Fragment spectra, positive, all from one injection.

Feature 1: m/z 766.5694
{"mz": [184.0729,766.5731,707.4943,146.9822,708.4938,709.5162,101.0721,164.0098,279.2721,710.5112,583.5025,561.5287,563.5317,627.5392,724.4966,575.5001,95.0870,723.4913,629.5498,562.5183,625.5220,164.9916,603.5342,711.5245,121.1022,145.9964,564.5575,764.5402,764.5760,97.0674,763.5093,604.5308], "intensity": [100,65,53,30,27,26,25,12,8,8,8,8,8,7,6,5,5,5,5,5,5,5,5,4,4,4,4,3,3,3,3,3], "ion": ["","precursor","","","C40H71NO7P+ (loss of C4H10)","C41H74O7P+ (loss of C3H7N)","","C4H7NO4P+","","C40H73NO7P+ (loss of C4H8)","","","","","","C37H67O4+ (loss of C7H14NO3P)","","","C41H73O4+ (loss of C3H8NO3P)","C36H68NO3+","","","C39H71O4+ (loss of C5H10NO3P)","","","","","","","","",""]}
Interpretation: Ion formula probably C44H81NO7P+. Class: Glycerophospholipids. Eluted at 13.1 min.

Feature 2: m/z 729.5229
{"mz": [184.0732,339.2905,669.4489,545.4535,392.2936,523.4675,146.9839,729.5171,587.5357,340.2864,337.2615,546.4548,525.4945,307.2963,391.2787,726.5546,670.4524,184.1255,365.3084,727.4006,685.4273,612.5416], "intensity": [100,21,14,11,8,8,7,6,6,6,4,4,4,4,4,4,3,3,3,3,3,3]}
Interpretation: A weak lead: PC 32:3, C40H74NO8P, [M+H]+. What was isolated is the M+1 isotope of that ion. Eluted at 12.0 min.

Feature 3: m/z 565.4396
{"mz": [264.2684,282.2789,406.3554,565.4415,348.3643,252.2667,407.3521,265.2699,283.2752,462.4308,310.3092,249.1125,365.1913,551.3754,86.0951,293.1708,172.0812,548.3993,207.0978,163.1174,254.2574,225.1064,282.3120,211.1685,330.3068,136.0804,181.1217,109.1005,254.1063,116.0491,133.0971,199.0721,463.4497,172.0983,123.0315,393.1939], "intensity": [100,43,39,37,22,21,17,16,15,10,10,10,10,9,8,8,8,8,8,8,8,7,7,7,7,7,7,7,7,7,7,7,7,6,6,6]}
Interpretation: Low-mass fragments fit 133.0971 C5H13N2O2+, 116.0491 C8H6N+, 109.1005 C8H13+. Formula: undetermined. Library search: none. Eluted at 11.1 min.

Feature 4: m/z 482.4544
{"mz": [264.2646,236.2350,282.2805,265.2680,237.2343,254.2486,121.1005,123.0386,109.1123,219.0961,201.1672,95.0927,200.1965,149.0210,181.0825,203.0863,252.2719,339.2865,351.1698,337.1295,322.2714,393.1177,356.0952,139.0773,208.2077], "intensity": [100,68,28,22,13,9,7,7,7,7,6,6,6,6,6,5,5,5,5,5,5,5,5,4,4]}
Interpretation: The ion is C30H60NO3+. This scan alone may not settle the call. Some main peaks are unassigned, so the spectrum may be mixed. Eluted at 10.5 min.

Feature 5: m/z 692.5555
{"mz": [184.0725,514.4658,692.5641,689.5394,184.0998,647.3827,319.2145,576.4301,146.9816,690.5265,253.2076,473.3722,296.2321,323.1519,86.0976,279.2645,483.1499,559.4723,187.0926,294.0235,327.2572,520.2077,275.2047], "intensity": [100,13,11,8,7,7,6,6,5,5,5,5,5,4,4,4,4,4,4,4,4,4,4], "ion": ["","","precursor","","","","","","","","","C27H54O4P+","","","","","","C36H63O4+ (loss of C2H16NO3P)","","","","",""]}
Interpretation: Probably LPC 30:0, C38H78NO7P, as [M+H]+. Eluted at 10.3 min.

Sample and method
Source: Homo sapiens
Mass spectrometer: maXis
Sample: method: Bruker maXis Impact II, C18 reversed-phase LC-MS/MS; material: sputum; extract: ethyl acetate and methanol; clinical group: cystic fibrosis
Dataset: Longitudinal CF Sputum Samples
Keywords: Cystic Fibrosis
Repository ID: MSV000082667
